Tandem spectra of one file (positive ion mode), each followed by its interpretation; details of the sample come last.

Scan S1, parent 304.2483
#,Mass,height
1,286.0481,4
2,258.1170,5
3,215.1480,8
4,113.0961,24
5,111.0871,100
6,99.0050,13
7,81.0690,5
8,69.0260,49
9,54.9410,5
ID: Tentative composition C16H34NO4+. Much of the strong signal is not assigned to this ion. RT 3588 s.

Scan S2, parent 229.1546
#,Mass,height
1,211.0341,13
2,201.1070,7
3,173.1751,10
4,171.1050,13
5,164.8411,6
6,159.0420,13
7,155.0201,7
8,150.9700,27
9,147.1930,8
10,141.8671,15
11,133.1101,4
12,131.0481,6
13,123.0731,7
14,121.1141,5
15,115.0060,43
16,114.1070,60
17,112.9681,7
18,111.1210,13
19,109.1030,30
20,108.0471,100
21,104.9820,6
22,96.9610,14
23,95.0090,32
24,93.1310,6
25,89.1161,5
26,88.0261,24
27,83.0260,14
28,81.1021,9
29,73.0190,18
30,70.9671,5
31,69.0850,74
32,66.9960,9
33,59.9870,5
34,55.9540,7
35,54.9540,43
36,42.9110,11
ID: Tentative composition C11H21N2O3+. This scan alone may not settle the call. RT 3588 s.

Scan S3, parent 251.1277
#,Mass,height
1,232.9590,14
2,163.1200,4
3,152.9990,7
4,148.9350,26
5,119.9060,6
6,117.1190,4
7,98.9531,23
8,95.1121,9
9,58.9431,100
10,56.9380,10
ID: Composition C14H19O4+; not identified further. This scan alone may not settle the call. Much of the strong signal is not assigned to this ion. RT 3591 s.

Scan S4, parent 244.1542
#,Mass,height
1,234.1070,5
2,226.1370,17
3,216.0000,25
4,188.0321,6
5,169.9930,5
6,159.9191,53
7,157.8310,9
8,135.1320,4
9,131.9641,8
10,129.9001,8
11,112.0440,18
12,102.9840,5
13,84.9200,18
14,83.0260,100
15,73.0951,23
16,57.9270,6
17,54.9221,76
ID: Tentative composition C12H22NO4+. Much of the strong signal is not assigned to this ion. RT 3591 s.

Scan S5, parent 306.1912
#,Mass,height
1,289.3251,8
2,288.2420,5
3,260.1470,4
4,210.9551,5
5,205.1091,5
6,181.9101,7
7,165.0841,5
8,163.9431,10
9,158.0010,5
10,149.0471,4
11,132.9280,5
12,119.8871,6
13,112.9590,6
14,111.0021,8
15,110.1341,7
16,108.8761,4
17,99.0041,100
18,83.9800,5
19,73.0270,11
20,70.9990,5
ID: Tentative composition C14H28NO6+. This scan alone may not settle the call. Much of the strong signal is not assigned to this ion. RT 3588 s.

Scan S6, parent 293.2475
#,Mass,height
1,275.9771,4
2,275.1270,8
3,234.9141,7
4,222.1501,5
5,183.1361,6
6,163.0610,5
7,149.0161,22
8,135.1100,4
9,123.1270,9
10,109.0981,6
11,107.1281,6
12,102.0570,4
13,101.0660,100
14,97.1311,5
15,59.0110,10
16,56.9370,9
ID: Tentative composition C19H33O2+. This scan alone may not settle the call. Much of the strong signal is not assigned to this ion. RT 3588 s.

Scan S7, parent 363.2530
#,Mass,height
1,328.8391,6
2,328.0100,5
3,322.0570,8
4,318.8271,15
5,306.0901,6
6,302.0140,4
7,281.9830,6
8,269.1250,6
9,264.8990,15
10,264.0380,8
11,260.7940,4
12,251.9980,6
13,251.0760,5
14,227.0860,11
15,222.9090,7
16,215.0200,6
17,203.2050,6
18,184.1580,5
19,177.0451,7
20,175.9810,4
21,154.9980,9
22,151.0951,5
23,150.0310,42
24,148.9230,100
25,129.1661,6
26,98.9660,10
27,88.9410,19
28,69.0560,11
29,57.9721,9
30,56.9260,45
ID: Tentative composition C22H35O4+. Much of the strong signal is not assigned to this ion. RT 3591 s.

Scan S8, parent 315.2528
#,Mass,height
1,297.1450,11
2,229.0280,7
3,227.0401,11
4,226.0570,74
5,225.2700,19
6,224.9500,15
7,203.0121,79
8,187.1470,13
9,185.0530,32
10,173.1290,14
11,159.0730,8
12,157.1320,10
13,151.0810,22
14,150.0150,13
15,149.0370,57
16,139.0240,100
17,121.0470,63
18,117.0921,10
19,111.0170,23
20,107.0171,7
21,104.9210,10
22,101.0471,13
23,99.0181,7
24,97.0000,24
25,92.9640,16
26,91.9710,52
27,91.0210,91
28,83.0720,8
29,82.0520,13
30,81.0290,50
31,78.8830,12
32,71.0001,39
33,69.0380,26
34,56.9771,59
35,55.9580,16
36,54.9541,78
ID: Tentative composition C18H35O4+. This scan alone may not settle the call. Much of the strong signal is not assigned to this ion. RT 3591 s.

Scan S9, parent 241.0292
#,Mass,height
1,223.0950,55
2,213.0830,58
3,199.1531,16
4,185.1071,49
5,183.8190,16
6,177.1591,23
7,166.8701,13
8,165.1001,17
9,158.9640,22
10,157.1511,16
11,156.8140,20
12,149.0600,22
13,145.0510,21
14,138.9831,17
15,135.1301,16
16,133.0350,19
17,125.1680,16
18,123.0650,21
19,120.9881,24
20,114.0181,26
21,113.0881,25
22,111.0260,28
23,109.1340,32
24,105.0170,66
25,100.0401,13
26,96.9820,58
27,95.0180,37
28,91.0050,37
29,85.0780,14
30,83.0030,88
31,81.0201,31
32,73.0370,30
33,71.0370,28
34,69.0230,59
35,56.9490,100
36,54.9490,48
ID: Tentative composition C12H10NaO2S+. Another ion of the same compound would help confirm this. Much of the strong signal is not assigned to this ion. RT 3591 s.

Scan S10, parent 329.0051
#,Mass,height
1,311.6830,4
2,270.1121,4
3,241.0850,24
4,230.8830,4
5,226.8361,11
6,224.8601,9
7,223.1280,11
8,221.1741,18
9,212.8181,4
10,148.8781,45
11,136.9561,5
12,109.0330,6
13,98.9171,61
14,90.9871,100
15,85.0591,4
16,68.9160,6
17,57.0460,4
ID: Likely inorganic or metal-containing ion. RT 3591 s.

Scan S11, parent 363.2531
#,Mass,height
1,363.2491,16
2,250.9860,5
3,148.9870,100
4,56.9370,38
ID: Composition C22H35O4+; not identified further. This scan alone may not settle the call. Much of the strong signal is not assigned to this ion. RT 3589 s.

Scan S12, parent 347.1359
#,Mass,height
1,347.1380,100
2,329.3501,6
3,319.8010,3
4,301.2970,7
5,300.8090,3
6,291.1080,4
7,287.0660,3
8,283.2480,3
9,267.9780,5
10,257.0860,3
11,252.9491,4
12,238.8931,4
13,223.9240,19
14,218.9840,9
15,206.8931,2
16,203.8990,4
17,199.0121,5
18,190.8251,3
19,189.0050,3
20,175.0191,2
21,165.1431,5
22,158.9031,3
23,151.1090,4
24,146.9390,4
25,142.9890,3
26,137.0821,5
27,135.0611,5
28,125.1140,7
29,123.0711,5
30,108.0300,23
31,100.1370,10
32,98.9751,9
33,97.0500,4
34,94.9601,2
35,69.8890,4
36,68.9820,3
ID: Formula: undetermined. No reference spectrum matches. RT 3590 s.

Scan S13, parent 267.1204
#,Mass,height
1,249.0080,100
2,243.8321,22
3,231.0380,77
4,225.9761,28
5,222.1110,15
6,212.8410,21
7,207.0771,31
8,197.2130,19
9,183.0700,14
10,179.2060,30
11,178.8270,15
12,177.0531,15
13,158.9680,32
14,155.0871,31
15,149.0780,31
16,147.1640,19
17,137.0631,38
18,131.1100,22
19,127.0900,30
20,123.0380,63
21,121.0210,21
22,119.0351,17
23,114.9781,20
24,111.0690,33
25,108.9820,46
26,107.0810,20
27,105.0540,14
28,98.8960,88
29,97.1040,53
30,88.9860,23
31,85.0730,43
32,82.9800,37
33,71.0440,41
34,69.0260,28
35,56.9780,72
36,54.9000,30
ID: Formula: undetermined. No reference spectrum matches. RT 3588 s.

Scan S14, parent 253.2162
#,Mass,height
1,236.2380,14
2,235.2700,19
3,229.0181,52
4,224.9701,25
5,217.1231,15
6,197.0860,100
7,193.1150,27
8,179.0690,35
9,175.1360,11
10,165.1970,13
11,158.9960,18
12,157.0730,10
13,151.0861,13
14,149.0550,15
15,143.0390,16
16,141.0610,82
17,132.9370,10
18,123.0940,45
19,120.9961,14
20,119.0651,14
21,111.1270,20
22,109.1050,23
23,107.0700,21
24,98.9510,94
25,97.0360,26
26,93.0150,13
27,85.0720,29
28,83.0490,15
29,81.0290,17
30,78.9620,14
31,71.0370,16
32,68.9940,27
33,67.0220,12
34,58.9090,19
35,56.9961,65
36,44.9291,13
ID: Tentative composition C16H29O2+. Much of the strong signal is not assigned to this ion. RT 3587 s.

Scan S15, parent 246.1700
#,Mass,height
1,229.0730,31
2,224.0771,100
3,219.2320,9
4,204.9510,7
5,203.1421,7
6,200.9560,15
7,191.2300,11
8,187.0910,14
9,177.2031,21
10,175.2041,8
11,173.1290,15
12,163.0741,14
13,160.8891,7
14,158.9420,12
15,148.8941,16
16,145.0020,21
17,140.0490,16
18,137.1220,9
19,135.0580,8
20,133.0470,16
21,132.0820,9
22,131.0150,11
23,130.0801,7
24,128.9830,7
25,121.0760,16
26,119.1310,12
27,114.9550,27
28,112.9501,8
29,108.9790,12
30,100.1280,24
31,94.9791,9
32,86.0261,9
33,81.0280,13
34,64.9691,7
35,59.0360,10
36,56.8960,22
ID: Tentative composition C12H24NO4+. Much of the strong signal is not assigned to this ion. RT 3587 s.

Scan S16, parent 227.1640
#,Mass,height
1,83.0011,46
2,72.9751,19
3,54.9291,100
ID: Composition C13H23O3+; not identified further. This scan alone may not settle the call. Much of the strong signal is not assigned to this ion. RT 3588 s.

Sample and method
Organism or sample type: Homo sapiens
MS platform: Orbitrap Eclipse
Material: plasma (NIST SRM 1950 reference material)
Method: MS/MS in quadrupole linear ion trap
Study: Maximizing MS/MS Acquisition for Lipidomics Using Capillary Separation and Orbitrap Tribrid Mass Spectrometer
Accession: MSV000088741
